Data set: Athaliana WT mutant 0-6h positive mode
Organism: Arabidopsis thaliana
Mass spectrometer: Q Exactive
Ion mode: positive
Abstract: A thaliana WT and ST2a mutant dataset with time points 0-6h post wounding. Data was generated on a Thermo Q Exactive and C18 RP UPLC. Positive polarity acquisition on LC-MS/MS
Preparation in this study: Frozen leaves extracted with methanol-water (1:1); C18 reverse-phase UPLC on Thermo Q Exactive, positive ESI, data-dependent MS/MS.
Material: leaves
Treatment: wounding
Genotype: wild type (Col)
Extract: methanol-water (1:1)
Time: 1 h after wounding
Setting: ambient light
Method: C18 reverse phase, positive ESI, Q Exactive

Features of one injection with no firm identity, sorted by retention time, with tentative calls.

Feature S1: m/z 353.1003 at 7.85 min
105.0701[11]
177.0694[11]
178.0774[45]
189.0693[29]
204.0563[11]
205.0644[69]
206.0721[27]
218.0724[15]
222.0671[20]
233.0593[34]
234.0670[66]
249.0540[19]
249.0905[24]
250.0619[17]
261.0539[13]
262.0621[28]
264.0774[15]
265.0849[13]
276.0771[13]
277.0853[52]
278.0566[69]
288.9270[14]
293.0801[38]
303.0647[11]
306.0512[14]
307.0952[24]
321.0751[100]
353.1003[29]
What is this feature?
C20H17O6+; most likely C20H16O6 as [M+H]+. No structure assigned.
Peak assignments: m/z 353.1003 precursor; m/z 321.0751 C19H13O5+ (CH4O lost); m/z 303.0647 C19H11O4+ (CH6O2 lost); m/z 293.0801 C18H13O4+ (C2H4O2 lost); m/z 278.0566 C17H10O4+•; m/z 277.0853 C18H13O3+ (C2H4O3 lost); m/z 264.0774 C17H12O3+•; m/z 262.0621 C17H10O3+•; m/z 261.0539 C17H9O3+ (C3H8O3 lost); m/z 250.0619 C16H10O3+•; m/z 249.0905 C17H13O2+ (C3H4O4 lost); m/z 249.0540 C16H9O3+ (C4H8O3 lost); m/z 234.0670 C16H10O2+•; m/z 233.0593 C16H9O2+ (C4H8O4 lost); m/z 222.0671 C15H10O2+•; m/z 218.0724 C16H10O+•; m/z 206.0721 C15H10O+•; m/z 205.0644 C15H9O+ (C5H8O5 lost); m/z 189.0693 C15H9+ (C5H8O6 lost); m/z 178.0774 C14H10+•; m/z 177.0694 C14H9+ (C6H8O6 lost); m/z 105.0701 C8H9+

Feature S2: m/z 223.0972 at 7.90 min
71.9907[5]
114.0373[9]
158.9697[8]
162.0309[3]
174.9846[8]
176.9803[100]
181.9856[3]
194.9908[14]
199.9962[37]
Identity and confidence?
The ion is C12H15O4+. Some main peaks are unassigned, so the spectrum may be mixed.

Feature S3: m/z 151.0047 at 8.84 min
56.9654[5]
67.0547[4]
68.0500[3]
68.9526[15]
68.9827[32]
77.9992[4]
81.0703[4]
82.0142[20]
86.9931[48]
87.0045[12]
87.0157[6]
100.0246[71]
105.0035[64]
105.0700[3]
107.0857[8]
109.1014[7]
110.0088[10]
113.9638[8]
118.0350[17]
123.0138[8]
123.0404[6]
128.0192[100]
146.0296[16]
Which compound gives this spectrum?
No confident formula. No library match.

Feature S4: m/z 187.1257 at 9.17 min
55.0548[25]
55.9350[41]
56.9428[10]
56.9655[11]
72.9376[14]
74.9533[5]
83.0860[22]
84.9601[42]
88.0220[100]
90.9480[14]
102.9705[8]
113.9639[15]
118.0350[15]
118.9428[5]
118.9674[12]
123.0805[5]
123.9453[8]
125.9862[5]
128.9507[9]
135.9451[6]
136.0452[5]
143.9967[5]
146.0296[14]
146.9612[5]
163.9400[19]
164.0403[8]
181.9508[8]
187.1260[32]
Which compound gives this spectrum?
Ion formula probably C9H19N2S+. This ion alone may not settle the call. Some main peaks are unassigned, so the spectrum may be mixed.

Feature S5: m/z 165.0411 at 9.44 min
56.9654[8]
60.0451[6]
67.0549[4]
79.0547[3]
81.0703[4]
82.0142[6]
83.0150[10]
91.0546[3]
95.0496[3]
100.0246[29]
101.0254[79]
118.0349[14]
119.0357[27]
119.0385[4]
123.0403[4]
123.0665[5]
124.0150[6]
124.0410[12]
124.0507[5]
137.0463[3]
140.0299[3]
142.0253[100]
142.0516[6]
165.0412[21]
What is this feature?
Losses from the precursor: CH2O2 to 119.0357, CH2O2 + H2O to 101.0254. Low-mass fragments fit 60.0451 C2H6NO+. No confident formula. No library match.

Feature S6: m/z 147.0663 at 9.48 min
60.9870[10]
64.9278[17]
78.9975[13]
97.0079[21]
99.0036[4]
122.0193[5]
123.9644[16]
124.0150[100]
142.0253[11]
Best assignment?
Ion formula probably C6H12NOS+. The selected precursor is its M+1 isotope peak.

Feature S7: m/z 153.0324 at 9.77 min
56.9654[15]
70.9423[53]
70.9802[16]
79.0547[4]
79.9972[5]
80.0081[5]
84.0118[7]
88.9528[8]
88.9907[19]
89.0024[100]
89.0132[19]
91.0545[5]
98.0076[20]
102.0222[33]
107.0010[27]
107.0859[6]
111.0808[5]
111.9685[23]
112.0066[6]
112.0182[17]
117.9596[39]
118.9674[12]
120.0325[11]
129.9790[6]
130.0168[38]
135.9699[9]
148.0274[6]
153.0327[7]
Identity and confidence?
No confident formula. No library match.

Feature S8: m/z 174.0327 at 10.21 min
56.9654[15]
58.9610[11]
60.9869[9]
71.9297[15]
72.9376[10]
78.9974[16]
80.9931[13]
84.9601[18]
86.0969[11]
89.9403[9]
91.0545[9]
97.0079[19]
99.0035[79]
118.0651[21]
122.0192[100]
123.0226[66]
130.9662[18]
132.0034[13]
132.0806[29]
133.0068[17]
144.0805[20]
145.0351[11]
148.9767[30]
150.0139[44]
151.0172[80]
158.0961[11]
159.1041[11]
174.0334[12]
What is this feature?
Reads as iron adduct ion (FeC6H14O2+).

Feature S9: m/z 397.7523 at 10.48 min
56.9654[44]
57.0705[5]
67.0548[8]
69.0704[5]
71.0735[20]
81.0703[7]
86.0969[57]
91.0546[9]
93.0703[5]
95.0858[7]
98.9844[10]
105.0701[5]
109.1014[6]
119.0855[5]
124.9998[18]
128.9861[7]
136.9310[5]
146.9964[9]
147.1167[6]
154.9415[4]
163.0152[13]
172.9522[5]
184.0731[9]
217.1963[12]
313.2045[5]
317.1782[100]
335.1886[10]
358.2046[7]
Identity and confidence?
Low-mass fragments fit 147.1167 C11H15+, 109.1014 C8H13+, 105.0701 C8H9+, 95.0858 C7H11+, 93.0703 C7H9+, 91.0546 C7H7+, 86.0969 C5H12N+, 81.0703 C6H9+, 69.0704 C5H9+, 67.0548 C5H7+. No confident formula. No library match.

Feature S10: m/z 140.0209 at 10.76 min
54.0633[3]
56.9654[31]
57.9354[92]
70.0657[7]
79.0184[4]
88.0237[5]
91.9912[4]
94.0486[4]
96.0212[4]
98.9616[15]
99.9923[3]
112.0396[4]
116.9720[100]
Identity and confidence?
Likely inorganic or metal-containing ion.

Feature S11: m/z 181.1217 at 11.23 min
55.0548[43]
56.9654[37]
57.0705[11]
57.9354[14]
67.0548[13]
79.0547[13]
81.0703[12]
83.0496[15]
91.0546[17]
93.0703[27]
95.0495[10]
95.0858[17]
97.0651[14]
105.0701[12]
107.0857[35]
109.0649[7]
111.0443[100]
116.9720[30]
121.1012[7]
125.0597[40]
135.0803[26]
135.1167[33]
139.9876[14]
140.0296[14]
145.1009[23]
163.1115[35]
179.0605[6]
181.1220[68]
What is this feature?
C11H17O2+; most likely C11H16O2 as [M+H]+. No structure assigned.
Peak assignments: m/z 181.1220 precursor; m/z 163.1115 C11H15O+ (H2O lost); m/z 145.1009 C11H13+ (2 H2O lost); m/z 135.1167 C10H15+ (CH2O2 lost); m/z 135.0803 C9H11O+ (C2H6O lost); m/z 125.0597 C7H9O2+ (C4H8 lost); m/z 121.1012 C9H13+ (C2H4O2 lost); m/z 111.0443 C6H7O2+ (C5H10 lost); m/z 109.0649 C7H9O+ (C4H8O lost); m/z 107.0857 C8H11+ (C3H6O2 lost); m/z 105.0701 C8H9+ (C3H8O2 lost); m/z 97.0651 C6H9O+ (C5H8O lost); m/z 95.0858 C7H11+ (C4H6O2 lost); m/z 95.0495 C6H7O+ (C5H10O lost); m/z 93.0703 C7H9+ (C4H8O2 lost); m/z 91.0546 C7H7+ (C4H10O2 lost); m/z 83.0496 C5H7O+ (C6H10O lost); m/z 81.0703 C6H9+ (C5H8O2 lost); m/z 79.0547 C6H7+ (C5H10O2 lost); m/z 67.0548 C5H7+ (C6H10O2 lost); m/z 57.0705 C4H9+ (C7H8O2 lost); m/z 55.0548 C4H7+ (C7H10O2 lost)

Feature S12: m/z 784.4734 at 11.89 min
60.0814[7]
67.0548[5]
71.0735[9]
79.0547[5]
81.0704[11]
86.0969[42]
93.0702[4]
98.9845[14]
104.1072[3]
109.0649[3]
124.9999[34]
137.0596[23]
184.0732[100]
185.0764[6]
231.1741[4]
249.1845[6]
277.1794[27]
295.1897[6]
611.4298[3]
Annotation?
Low-mass fragments fit 86.0969 C5H12N+, 81.0704 C6H9+, 79.0547 C6H7+, 60.0814 C3H10N+. No confident formula. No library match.

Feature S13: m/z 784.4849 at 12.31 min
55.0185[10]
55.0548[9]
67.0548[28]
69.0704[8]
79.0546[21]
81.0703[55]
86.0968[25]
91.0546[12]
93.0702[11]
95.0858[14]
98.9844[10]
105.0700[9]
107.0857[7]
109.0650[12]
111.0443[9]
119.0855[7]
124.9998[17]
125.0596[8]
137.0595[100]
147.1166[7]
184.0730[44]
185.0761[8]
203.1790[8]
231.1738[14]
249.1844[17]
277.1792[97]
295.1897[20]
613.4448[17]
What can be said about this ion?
Low-mass fragments fit 147.1166 C11H15+, 119.0855 C9H11+, 111.0443 C6H7O2+, 109.0650 C7H9O+, 107.0857 C8H11+, 105.0700 C8H9+, 95.0858 C7H11+, 93.0702 C7H9+, 91.0546 C7H7+, 86.0968 C5H12N+, 81.0703 C6H9+, 79.0546 C6H7+, 69.0704 C5H9+, 67.0548 C5H7+, 55.0548 C4H7+, 55.0185 C3H3O+. No confident formula. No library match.

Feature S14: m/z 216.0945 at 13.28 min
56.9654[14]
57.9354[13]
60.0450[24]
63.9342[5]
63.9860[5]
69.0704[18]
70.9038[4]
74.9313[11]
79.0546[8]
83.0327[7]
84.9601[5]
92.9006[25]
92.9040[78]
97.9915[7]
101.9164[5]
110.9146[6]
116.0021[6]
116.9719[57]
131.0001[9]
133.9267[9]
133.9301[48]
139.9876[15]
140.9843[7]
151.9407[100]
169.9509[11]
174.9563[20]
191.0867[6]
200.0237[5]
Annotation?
Low-mass fragments fit 60.0450 C2H6NO+. No confident formula. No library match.

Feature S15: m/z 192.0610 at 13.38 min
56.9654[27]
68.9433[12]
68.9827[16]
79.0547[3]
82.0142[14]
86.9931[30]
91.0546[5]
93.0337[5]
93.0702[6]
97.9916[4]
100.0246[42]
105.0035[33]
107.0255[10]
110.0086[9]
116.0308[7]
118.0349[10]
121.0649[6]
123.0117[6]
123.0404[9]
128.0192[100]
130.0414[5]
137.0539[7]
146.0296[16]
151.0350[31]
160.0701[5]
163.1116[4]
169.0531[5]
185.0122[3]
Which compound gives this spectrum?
Low-mass fragments fit 121.0649 C8H9O+. No confident formula. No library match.

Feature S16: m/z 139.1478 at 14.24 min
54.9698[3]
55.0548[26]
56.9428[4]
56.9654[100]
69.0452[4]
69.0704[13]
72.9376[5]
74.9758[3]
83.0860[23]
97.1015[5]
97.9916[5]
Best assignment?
The ion is C10H19+. Some main peaks are unassigned, so the spectrum may be mixed.

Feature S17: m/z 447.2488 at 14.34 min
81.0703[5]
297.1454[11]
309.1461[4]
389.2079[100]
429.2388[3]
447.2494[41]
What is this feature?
Formula candidates: C22H40O7P+ 0.68; C24H35N2O6+ 0.17; C27H36NaO4+ 0.10. If right, neutral C22H39O7P, [M+H]+. Assuming C22H40O7P+: fragment formulas: 389.2079 C19H34O6P+, 297.1454 C12H26O6P+, 81.0703 C6H9+. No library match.

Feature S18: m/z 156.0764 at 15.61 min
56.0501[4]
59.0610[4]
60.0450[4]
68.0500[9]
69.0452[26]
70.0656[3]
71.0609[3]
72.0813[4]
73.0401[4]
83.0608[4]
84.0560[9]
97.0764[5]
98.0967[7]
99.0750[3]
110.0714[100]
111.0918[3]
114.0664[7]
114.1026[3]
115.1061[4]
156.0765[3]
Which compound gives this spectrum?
C6H10N3O2+; most likely C6H9N3O2 as [M+H]+. No structure assigned.
Peak assignments: m/z 156.0765 precursor; m/z 114.0664 C4H8N3O+ (C2H2O lost); m/z 110.0714 C5H8N3+ (CH2O2 lost); m/z 97.0764 C5H9N2+ (CHNO2 lost); m/z 84.0560 C3H6N3+ (C3H4O2 lost); m/z 69.0452 C3H5N2+ (C3H5NO2 lost); m/z 68.0500 C4H6N+ (C2H4N2O2 lost); m/z 60.0450 C2H6NO+ (C4H4N2O lost); m/z 59.0610 C2H7N2+ (C4H3NO2 lost); m/z 56.0501 C3H6N+ (C3H4N2O2 lost)
Possible structures for C6H9N3O2 [M+H]+ (probability): histidine, NC(Cc1c[nH]cn1)C(=O)O: 0.13; 3-(1-Pyrazolyl)-alanine, NC(Cn1cccn1)C(=O)O: 0.07; 2-(pyrazol-1-ylamino)propanoic acid, CC(Nn1cccn1)C(=O)O: 0.07; not listed: 0.73

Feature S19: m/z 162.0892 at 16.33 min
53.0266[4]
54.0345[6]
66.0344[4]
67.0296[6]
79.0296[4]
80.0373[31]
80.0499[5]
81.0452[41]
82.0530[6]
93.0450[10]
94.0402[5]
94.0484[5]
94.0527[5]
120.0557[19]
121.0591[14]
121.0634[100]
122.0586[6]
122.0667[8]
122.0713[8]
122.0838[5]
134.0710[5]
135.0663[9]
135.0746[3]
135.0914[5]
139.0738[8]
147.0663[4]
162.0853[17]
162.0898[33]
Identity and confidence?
Low-mass fragments fit 122.0713 C6H8N3+, 120.0557 C6H6N3+, 94.0402 C4H4N3+, 93.0450 C5H5N2+, 80.0499 C5H6N+, 54.0345 C3H4N+. No confident formula. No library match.
